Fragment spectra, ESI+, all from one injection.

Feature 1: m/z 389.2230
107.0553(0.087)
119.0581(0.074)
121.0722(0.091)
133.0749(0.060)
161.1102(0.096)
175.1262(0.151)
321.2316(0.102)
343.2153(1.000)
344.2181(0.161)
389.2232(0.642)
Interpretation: Formula candidates: C17H33N4O4S+ (54% of fragment height). Elutes at 232 s.

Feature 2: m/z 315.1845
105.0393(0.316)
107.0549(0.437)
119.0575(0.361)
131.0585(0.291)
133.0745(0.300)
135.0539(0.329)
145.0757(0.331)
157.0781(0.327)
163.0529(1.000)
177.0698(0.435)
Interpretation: By mass alone: 145.0757 C9H9N2+. Elutes at 234 s.

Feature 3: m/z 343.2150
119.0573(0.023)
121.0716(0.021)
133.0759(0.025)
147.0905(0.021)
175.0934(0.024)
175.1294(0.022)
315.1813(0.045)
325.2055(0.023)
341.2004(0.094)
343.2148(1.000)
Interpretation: By mass alone: 133.0759 C8H9N2+. Elutes at 235 s.

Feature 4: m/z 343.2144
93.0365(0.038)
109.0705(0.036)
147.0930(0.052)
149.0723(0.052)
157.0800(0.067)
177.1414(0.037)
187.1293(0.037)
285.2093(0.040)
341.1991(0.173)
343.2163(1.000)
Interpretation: No annotation. Elutes at 236 s.

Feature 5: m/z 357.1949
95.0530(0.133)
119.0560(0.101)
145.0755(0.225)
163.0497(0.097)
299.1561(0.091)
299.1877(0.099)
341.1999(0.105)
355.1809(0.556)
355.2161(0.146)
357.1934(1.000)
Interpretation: By mass alone: 145.0755 C9H9N2+. Elutes at 236 s.

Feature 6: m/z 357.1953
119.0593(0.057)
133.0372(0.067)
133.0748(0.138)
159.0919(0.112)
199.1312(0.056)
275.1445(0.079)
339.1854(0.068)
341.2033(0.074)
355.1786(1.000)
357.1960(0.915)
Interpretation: Formula candidates: C17H30N2O4P+ (40% of fragment height). Elutes at 238 s.

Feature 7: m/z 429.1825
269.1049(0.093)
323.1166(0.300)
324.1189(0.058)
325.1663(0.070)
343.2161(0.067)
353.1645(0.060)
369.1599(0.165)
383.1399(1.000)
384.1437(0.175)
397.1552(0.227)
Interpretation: Neutral losses: CH4O to 397.1552, C2H6O to 383.1399, C2H4O2 to 369.1599. Elutes at 239 s.

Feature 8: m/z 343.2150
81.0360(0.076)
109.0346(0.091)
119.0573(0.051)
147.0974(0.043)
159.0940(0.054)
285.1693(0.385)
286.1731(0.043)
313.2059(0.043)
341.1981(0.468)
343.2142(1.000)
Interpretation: Unknown. Elutes at 241 s.

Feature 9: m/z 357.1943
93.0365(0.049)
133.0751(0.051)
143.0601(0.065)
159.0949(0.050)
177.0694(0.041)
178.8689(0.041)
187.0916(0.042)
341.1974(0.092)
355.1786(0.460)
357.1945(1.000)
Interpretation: By mass alone: 143.0601 C9H7N2+. Formula candidates: C17H30N2O4P+ (41% of fragment height). Elutes at 241 s.

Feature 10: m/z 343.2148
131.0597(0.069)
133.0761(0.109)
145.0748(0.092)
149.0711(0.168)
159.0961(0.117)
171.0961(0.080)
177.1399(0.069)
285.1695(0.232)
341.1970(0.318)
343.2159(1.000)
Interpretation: By mass alone: 133.0761 C8H9N2+. Elutes at 242 s.

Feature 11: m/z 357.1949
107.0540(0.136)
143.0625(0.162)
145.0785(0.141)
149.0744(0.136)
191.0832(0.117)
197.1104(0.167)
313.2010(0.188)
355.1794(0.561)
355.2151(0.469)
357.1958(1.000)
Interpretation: Unassigned. Elutes at 244 s.

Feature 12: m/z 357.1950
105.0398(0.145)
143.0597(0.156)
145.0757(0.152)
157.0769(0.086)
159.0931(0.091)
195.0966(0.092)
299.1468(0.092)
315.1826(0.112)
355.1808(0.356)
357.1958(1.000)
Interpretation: Neutral losses: C2H2O to 315.1826. By mass alone: 145.0757 C9H9N2+. Elutes at 251 s.

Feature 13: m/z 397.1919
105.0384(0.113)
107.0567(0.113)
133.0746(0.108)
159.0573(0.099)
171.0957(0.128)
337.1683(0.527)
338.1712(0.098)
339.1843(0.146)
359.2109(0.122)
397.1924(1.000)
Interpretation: No annotation. Elutes at 252 s.

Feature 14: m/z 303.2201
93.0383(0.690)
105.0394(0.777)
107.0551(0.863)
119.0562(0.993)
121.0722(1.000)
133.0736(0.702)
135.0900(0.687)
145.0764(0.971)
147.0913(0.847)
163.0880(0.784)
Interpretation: By mass alone: 145.0764 C9H9N2+. Elutes at 253 s.

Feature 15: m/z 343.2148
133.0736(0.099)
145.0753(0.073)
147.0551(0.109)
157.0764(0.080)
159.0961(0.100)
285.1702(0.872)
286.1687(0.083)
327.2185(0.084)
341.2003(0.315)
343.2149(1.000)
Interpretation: By mass alone: 157.0764 C10H9N2+. Elutes at 254 s.

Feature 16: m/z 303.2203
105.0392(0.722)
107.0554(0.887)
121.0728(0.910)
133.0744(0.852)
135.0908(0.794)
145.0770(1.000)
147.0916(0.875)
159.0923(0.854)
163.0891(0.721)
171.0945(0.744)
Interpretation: Unknown. Elutes at 254 s.

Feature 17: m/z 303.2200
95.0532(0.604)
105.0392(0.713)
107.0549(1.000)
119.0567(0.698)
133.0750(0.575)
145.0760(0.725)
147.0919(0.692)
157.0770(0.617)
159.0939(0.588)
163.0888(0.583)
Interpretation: By mass alone: 147.0919 C9H11N2+. Elutes at 255 s.

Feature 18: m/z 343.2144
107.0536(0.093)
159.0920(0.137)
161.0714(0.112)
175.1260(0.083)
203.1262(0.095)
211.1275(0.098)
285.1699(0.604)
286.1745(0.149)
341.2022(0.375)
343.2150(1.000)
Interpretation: Not annotated. Elutes at 256 s.

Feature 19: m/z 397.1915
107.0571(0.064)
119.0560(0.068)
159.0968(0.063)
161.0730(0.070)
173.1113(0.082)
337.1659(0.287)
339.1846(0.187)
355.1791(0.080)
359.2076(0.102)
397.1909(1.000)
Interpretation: Neutral losses: C2H2O to 355.1791. Elutes at 257 s.

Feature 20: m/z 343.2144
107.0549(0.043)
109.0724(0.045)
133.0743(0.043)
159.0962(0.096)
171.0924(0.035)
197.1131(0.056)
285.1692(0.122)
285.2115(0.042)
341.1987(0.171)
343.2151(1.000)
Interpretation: Unknown. Elutes at 259 s.

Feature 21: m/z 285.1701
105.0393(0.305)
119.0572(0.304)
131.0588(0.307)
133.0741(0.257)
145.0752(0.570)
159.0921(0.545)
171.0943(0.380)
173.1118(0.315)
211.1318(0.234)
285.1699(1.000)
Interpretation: Unassigned. Elutes at 260 s.

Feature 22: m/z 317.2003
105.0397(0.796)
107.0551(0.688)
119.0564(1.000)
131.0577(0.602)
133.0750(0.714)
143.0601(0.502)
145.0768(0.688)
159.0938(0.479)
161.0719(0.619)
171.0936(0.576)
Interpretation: By mass alone: 143.0601 C9H7N2+. Elutes at 261 s.

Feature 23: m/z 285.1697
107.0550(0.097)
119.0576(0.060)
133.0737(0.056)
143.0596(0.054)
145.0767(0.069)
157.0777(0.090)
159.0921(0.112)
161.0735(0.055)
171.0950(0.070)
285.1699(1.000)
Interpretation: Not annotated. Elutes at 262 s.

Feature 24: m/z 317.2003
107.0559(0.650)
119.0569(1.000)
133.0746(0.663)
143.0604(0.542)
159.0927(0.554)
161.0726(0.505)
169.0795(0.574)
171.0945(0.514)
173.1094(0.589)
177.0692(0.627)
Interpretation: By mass alone: 143.0604 C9H7N2+. Elutes at 263 s.

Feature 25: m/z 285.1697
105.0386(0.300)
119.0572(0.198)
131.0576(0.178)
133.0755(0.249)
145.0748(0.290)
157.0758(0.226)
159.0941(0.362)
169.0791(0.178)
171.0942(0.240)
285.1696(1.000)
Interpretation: By mass alone: 157.0758 C10H9N2+, 133.0755 C8H9N2+. Elutes at 263 s.

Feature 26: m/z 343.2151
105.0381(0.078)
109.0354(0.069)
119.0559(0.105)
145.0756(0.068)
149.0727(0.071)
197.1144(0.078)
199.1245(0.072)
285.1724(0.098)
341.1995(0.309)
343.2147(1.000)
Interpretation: By mass alone: 145.0756 C9H9N2+. Elutes at 267 s.

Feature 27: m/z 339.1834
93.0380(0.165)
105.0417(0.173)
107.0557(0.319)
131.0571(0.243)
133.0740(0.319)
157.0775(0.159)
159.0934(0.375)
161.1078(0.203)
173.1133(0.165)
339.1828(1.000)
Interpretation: By mass alone: 161.1078 C10H13N2+. Elutes at 271 s.

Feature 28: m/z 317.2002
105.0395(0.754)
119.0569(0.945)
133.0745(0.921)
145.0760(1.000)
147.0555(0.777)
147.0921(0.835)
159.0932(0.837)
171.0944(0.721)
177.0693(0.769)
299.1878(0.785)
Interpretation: By mass alone: 147.0921 C9H11N2+, 145.0760 C9H9N2+. Elutes at 272 s.

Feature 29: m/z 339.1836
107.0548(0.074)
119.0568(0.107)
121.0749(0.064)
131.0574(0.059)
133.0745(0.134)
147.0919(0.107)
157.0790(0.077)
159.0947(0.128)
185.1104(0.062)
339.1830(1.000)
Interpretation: By mass alone: 147.0919 C9H11N2+. Elutes at 273 s.

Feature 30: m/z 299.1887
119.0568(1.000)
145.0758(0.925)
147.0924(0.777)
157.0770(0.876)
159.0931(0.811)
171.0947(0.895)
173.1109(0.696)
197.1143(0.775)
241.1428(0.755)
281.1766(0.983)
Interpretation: Neutral losses: H2O to 281.1766. Elutes at 274 s.

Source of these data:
Acquired on: maXis
Study design: Crude extracts of Sarcophyton soft corals collected around Palau were profiled by LC-MS/MS to explore cembranoid diterpene chemistry. Samples cover two species and genetic clades from several reef sites, alongside reference cembranoid standards and blanks.
This injection: run type: standard; material: cembrane diterpene reference compounds; extract: dichloromethane-methanol (1:1); method: C18 reverse phase, ESI positive, maXis
Dataset: Sarcophyton coral samples from Palau
